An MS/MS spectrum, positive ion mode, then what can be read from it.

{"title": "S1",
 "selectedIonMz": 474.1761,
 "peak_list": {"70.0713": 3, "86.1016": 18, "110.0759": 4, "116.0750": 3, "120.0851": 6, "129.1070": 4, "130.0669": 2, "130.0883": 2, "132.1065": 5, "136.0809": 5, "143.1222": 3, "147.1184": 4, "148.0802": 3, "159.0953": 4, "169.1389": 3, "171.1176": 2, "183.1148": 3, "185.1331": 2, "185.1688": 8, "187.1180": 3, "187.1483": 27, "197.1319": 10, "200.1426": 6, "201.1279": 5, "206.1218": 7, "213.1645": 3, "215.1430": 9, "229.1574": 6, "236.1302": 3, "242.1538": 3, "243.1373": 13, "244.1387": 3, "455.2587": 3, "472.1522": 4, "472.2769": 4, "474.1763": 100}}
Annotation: Unassigned. Retention time: 3.5 min.

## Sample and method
Species: Mus musculus
MS platform: impact
Treatment: uninfected control
Method: LC-MS C18 positive ESI, maXis Impact
Health: healthy
Time: day 0 post-infection
Extract: 50% methanol
Infection phase: pre
Latitude and longitude as deposited: 32.84 N, 117.26 W
Material: feces
Tags: Chagas, fecal, Trypanosoma cruzi
MassIVE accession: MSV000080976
